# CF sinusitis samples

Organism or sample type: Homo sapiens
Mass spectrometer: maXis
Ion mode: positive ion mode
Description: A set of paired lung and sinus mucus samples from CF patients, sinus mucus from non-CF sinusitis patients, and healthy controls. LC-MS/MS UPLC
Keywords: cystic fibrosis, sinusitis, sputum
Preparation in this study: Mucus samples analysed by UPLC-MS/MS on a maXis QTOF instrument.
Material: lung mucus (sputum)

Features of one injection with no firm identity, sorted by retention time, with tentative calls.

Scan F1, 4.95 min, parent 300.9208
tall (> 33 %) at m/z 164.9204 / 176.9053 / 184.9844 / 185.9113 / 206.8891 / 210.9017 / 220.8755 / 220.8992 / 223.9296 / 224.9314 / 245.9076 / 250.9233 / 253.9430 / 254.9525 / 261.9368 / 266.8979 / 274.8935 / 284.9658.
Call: Likely inorganic or metal-containing ion. (p = 0.65)

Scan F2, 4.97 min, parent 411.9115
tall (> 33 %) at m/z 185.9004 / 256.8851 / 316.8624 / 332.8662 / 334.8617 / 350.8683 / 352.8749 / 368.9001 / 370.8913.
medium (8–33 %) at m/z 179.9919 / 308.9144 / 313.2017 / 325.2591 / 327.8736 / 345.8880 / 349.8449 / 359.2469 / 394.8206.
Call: Likely inorganic or metal-containing ion. (p = 0.65)

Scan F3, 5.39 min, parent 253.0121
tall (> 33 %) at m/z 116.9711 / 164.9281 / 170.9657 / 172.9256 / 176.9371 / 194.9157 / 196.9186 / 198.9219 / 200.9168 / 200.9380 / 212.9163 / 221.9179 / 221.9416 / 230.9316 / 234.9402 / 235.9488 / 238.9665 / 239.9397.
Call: Likely inorganic or metal-containing ion. (p = 0.65)

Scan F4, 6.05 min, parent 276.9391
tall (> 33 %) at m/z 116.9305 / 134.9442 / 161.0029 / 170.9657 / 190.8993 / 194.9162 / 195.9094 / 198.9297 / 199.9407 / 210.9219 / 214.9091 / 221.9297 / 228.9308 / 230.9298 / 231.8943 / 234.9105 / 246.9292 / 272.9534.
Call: Likely inorganic or metal-containing ion. (p = 0.65)

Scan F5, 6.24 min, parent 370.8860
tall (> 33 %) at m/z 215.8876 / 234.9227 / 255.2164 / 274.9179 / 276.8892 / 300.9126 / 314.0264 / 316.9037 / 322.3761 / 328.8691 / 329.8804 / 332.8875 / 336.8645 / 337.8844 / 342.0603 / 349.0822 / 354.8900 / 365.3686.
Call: Likely inorganic or metal-containing ion. (p = 0.65)

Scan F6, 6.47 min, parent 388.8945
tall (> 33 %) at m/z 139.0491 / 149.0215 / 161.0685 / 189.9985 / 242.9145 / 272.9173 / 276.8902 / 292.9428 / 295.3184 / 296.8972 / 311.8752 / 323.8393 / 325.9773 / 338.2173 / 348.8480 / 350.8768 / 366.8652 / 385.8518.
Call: Likely inorganic or metal-containing ion. (p = 0.65)

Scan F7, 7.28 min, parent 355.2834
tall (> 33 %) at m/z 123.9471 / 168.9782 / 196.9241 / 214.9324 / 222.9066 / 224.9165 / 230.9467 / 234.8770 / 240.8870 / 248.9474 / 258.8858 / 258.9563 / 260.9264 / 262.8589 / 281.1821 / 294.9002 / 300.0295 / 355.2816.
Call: No annotation.

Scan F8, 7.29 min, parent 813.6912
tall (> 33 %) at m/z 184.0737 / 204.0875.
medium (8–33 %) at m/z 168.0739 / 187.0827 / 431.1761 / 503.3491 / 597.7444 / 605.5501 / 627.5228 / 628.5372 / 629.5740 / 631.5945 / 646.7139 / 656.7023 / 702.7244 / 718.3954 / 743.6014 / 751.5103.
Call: Ion formula probably C47H94N2O6P+.

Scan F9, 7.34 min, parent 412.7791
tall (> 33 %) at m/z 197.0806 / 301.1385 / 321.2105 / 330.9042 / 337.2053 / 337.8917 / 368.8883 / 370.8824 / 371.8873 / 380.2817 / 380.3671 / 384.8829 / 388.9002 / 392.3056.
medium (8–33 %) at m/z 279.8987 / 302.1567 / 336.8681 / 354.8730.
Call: No confident match or formula.

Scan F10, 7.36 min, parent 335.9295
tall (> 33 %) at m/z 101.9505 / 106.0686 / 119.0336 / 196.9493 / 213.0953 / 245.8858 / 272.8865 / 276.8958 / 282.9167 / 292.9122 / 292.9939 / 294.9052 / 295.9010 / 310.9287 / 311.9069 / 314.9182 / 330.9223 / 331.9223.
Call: Likely inorganic or metal-containing ion. (p = 0.65)

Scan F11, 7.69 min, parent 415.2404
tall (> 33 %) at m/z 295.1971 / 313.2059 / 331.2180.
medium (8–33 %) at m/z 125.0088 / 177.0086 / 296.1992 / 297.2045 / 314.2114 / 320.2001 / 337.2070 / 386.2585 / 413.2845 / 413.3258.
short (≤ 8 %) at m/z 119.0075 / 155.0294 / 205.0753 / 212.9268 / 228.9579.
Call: Ranked ion formulas (unconfirmed): C19H35N4O4S+, score 0.08.

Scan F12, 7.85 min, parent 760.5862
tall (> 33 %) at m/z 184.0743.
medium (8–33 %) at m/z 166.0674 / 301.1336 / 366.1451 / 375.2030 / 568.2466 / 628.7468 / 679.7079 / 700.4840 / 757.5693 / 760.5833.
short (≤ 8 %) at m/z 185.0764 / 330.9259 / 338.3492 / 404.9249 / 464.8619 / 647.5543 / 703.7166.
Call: A weak lead: PC 34:1, C42H82NO8P, [M+H]+. This scan alone may not settle the call. (p = 0.67).
Assigned peaks: 184.0743 C5H15NO4P+; 647.5543 C41H76O3P+; 760.5833 C42H83NO8P+ precursor

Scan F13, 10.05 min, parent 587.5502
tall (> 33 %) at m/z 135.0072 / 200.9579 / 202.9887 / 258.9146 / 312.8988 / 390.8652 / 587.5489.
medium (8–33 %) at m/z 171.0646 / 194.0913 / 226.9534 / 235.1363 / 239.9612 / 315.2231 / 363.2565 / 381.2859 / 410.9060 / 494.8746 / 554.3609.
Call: Likely inorganic or metal-containing ion. (p = 0.65)

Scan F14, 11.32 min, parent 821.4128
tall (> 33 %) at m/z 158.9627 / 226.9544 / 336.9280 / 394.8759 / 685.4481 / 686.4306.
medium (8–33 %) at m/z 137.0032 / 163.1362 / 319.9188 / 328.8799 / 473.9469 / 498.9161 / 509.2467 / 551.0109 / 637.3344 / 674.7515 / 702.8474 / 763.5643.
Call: No annotation.

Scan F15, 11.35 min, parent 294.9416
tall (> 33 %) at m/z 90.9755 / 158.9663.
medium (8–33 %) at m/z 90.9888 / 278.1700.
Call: Likely inorganic or metal-containing ion. (p = 0.65)

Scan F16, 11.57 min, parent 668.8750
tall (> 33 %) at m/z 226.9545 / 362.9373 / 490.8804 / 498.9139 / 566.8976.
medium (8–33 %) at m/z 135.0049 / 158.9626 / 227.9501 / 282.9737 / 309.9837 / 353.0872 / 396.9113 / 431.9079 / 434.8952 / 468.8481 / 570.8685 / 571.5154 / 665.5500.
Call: Likely inorganic or metal-containing ion. (p = 0.65)

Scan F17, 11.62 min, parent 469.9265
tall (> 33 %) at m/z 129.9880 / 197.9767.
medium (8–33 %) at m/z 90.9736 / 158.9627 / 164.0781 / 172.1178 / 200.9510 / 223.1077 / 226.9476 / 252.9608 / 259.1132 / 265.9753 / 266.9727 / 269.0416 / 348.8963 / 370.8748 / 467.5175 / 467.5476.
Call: Likely inorganic or metal-containing ion. (p = 0.65)

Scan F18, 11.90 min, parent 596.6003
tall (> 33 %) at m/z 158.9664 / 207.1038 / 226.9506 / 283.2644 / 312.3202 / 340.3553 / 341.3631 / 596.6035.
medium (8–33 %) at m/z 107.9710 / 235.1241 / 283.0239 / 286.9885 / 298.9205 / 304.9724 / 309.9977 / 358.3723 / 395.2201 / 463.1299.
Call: Ion formula probably C38H78NO3+. This scan alone may not settle the call. Much of the strong signal is not assigned to this ion.

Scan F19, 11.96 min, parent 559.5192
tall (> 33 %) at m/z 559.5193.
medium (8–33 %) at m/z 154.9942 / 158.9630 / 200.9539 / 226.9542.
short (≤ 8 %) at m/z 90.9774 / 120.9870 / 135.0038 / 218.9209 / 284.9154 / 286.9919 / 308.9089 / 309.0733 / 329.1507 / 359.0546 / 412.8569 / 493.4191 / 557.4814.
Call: Likely inorganic or metal-containing ion. (p = 0.65)

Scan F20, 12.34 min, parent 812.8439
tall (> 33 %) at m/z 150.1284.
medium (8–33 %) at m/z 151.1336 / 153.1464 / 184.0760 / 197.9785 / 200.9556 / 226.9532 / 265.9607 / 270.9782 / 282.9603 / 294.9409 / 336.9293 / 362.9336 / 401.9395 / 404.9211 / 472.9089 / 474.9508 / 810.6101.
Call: No confident match or formula.

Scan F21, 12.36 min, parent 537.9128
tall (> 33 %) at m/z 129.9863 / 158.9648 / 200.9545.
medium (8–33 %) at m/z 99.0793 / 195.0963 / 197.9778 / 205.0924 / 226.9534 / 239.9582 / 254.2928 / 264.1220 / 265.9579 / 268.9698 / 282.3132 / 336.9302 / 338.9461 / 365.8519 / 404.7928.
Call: Likely inorganic or metal-containing ion. (p = 0.65)

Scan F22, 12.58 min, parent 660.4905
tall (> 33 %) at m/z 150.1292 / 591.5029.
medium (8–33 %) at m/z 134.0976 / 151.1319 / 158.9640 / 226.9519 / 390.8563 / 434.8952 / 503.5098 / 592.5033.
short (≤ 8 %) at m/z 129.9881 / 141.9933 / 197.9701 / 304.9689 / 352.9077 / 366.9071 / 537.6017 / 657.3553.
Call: No confident match or formula.

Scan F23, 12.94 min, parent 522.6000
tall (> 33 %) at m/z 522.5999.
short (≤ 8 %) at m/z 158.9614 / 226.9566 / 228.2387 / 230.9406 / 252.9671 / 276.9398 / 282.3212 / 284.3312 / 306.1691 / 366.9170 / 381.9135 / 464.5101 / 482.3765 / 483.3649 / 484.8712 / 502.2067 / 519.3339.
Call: Ion formula probably C36H76N+.

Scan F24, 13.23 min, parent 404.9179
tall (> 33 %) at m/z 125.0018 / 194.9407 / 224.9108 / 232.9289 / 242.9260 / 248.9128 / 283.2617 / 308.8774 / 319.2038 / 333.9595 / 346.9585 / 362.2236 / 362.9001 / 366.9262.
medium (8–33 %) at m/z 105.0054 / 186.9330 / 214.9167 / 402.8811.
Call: Likely inorganic or metal-containing ion. (p = 0.65)

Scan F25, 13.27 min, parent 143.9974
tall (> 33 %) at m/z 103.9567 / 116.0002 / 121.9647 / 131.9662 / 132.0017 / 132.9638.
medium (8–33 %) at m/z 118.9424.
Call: Likely inorganic or metal-containing ion. (p = 0.65)
